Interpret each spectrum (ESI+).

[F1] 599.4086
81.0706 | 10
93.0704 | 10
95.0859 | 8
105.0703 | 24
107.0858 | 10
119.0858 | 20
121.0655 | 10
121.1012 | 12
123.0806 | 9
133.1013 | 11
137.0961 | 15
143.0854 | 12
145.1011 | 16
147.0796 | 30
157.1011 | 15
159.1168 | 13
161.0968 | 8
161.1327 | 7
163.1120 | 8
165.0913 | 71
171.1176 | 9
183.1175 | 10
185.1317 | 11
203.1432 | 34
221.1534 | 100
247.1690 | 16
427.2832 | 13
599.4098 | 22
Best ion formula, uncertain: C40H55O4+. Estimated probability 0.81. RT = 315 s.
Peak formulas, by exact mass: 81.0706 C6H9+ | 93.0704 C7H9+ | 95.0859 C7H11+ | 105.0703 C8H9+ | 107.0858 C8H11+ | 119.0858 C9H11+ | 121.0655 C8H9O+ | 121.1012 C9H13+ | 123.0806 C8H11O+ | 133.1013 C10H13+ | 137.0961 C9H13O+ | 143.0854 C11H11+ | 145.1011 C11H13+ | 147.0796 C10H11O+ | 157.1011 C12H13+ | 159.1168 C12H15+ | 161.0968 C11H13O+ | 161.1327 C12H17+ | 163.1120 C11H15O+ | 165.0913 C10H13O2+ | 171.1176 C13H15+ | 183.1175 C14H15+ | 185.1317 C14H17+ | 203.1432 C14H19O+ | 221.1534 C14H21O2+ | 247.1690 C16H23O2+ | 599.4098 precursor

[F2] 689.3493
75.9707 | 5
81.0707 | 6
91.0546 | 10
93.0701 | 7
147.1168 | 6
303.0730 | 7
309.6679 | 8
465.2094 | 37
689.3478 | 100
Best ion formula, uncertain: C35H54NaO12+. Estimated probability 0.65. RT = 323 s.
Peak formulas, by exact mass: 81.0707 C6H9+ | 91.0546 C7H7+ | 93.0701 C7H9+ | 147.1168 C11H15+ | 465.2094 C22H34NaO9+ | 689.3478 precursor

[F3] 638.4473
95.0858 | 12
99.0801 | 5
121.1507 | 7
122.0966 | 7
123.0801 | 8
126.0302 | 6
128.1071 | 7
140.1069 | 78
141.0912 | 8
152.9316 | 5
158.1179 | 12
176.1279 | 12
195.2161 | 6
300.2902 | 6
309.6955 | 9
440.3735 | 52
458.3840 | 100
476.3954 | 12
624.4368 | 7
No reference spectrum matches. Formula candidates: C32H64NO11+ 0.59. Under C32H64NO11+: fragments: 476.3954 C26H54NO6+, 458.3840 C26H52NO5+, 440.3735 C26H50NO4+, 300.2902 C18H38NO2+, 176.1279 C8H18NO3+, 158.1179 C8H16NO2+, 141.0912 C8H13O2+, 123.0801 C8H11O+, 99.0801 C6H11O+, 95.0858 C7H11+. Neutral losses: C6H10O5 to 476.3954, C6H12O6 to 458.3840. RT = 346 s

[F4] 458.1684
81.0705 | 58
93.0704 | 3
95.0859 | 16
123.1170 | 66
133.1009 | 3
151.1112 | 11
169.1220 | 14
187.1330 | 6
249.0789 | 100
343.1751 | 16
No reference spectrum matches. No confident formula. Fragments with one fitting formula: 169.1220 C10H17O2+, 123.1170 C9H15+, 95.0859 C7H11+. RT = 363 s

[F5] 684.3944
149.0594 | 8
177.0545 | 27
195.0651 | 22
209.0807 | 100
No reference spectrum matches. Formula candidates: C35H58NO12+ 0.79. Under C35H58NO12+: assigned ions: 209.0807 C11H13O4+, 195.0651 C10H11O4+, 177.0545 C10H9O3+, 149.0594 C9H9O2+. RT = 385 s

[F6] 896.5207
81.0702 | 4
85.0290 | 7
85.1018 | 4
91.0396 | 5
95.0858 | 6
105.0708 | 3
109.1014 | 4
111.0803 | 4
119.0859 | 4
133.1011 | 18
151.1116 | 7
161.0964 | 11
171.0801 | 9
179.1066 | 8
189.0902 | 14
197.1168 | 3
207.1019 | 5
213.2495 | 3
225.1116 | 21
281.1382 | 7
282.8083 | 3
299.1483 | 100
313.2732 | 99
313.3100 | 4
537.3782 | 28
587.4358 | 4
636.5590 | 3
Ion C43H78NO18+, likely [M+NH4]+ of C43H74O18; structure open. Estimated probability 0.86. RT = 398 s.
Peak formulas, by exact mass: 81.0702 C6H9+ | 85.0290 C4H5O2+ | 91.0396 C3H7O3+ | 95.0858 C7H11+ | 109.1014 C8H13+ | 119.0859 C9H11+ | 133.1011 C10H13+ | 151.1116 C10H15O+ | 161.0964 C11H13O+ | 171.0801 C12H11O+ | 179.1066 C11H15O2+ | 189.0902 C12H13O2+ | 207.1019 C12H15O3+ | 225.1116 C12H17O4+ | 281.1382 C15H21O5+ | 299.1483 C15H23O6+ | 313.2732 C19H37O3+ | 313.3100 C20H41O2+ | 537.3782 C31H53O7+

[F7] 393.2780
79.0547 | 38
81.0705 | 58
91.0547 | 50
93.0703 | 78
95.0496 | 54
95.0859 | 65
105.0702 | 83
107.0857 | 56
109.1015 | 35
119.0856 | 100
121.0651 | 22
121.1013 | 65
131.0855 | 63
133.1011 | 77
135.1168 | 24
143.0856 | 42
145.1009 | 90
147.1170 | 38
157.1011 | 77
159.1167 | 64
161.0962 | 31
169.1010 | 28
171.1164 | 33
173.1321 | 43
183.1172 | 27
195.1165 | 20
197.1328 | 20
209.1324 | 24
Ion C27H37O2+, likely [M+H]+ of C27H36O2; structure open. Class: Prenol lipids. Estimated probability 0.75. RT = 463 s.
Candidates for C27H36O2 [M+H]+, with the chance of each: 3-hydroxy-10'-apo-alpha-carotenal, CC(C=CC=O)=CC=CC=C(C)C=CC=C(C)C=CC1C(C)=CC(O)CC1(C)C, p=0.37 | other, p=0.63
Peak formulas, by exact mass: 79.0547 C6H7+ | 81.0705 C6H9+ | 91.0547 C7H7+ | 93.0703 C7H9+ | 95.0496 C6H7O+ | 95.0859 C7H11+ | 105.0702 C8H9+ | 107.0857 C8H11+ | 109.1015 C8H13+ | 119.0856 C9H11+ | 121.0651 C8H9O+ | 121.1013 C9H13+ | 131.0855 C10H11+ | 133.1011 C10H13+ | 135.1168 C10H15+ | 143.0856 C11H11+ | 145.1009 C11H13+ | 147.1170 C11H15+ | 157.1011 C12H13+ | 159.1167 C12H15+ | 161.0962 C11H13O+ | 169.1010 C13H13+ | 171.1164 C13H15+ | 173.1321 C13H17+ | 183.1172 C14H15+ | 195.1165 C15H15+ | 197.1328 C15H17+ | 209.1324 C16H17+

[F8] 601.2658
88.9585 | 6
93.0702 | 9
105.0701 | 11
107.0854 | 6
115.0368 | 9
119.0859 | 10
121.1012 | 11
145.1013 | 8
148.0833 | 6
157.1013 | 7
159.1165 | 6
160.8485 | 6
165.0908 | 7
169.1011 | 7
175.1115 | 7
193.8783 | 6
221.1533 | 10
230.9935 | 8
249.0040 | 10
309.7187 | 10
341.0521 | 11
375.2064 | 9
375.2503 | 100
A weak lead: SQMG 18:3, C27H46O11S, [M+Na]+. A better scan would help confirm this. Estimated probability 0.70. RT = 509 s.
Peak formulas, by exact mass: 93.0702 C7H9+ | 105.0701 C8H9+ | 107.0854 C8H11+ | 115.0368 C3H8NaO3+ | 119.0859 C9H11+ | 121.1012 C9H13+ | 145.1013 C11H13+ | 157.1013 C12H13+ | 159.1165 C12H15+ | 165.0908 C10H13O2+ | 169.1011 C13H13+ | 175.1115 C12H15O+ | 221.1533 C14H21O2+ | 341.0521 C9H18NaO10S+ | 375.2503 C21H36NaO4+

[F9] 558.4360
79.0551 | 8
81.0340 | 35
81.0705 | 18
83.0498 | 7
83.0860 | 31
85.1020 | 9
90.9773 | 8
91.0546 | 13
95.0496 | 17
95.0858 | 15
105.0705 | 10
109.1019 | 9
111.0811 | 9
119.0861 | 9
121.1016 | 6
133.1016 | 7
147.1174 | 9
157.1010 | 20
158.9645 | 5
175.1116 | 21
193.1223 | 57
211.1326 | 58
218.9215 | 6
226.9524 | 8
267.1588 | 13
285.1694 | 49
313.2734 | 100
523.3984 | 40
Best ion formula, uncertain: C31H60NO7+. RT = 581 s.
Peak formulas, by exact mass: 79.0551 C6H7+ | 81.0340 C5H5O+ | 81.0705 C6H9+ | 83.0498 C5H7O+ | 83.0860 C6H11+ | 85.1020 C6H13+ | 91.0546 C7H7+ | 95.0496 C6H7O+ | 95.0858 C7H11+ | 105.0705 C8H9+ | 109.1019 C8H13+ | 111.0811 C7H11O+ | 119.0861 C9H11+ | 121.1016 C9H13+ | 133.1016 C10H13+ | 147.1174 C11H15+ | 157.1010 C12H13+ | 175.1116 C12H15O+ | 193.1223 C12H17O2+ | 211.1326 C12H19O3+ | 267.1588 C15H23O4+ | 285.1694 C15H25O5+ | 313.2734 C19H37O3+ | 523.3984 C31H55O6+ (loss of H2O + NH3)

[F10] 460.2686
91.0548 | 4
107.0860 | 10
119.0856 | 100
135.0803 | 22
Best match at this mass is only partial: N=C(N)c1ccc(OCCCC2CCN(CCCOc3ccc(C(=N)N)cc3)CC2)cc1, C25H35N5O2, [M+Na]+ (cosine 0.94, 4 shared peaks). Formula candidates: C26H38NO6+ 0.77. Under C26H38NO6+: fragments: 135.0803 C9H11O+, 119.0856 C9H11+, 107.0860 C8H11+. RT = 587 s

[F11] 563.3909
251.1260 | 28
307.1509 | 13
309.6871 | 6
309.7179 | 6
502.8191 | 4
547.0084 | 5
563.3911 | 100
Best ion formula, uncertain: C31H56NaO7+. RT = 605 s.
Peak formulas, by exact mass: 251.1260 C12H20NaO4+ | 307.1509 C15H24NaO5+ | 563.3911 precursor

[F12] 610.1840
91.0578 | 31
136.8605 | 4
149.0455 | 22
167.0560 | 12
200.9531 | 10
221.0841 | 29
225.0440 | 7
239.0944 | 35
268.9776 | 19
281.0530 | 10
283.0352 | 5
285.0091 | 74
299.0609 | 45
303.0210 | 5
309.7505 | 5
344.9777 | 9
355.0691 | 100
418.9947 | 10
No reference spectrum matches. No confident formula. Fragments with one fitting formula: 167.0560 C6H7N4O2+, 149.0455 C6H5N4O+. RT = 629 s

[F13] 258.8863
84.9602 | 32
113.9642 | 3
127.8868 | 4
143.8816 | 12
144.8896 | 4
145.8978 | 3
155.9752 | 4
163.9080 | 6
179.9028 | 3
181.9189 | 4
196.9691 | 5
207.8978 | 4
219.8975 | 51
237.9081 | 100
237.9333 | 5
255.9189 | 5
Reads as inorganic or metal-containing ion. Estimated probability 0.80. RT = 850 s

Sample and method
Source: Stachytarpheta cayennensis
Acquired on: Q Exactive
Run details: material: plant; latitude and longitude as deposited: 21.62 N, 158.01 W; method: C18 reverse phase, positive mode, Q Exactive; extract: methanol-water (4:1)
Study: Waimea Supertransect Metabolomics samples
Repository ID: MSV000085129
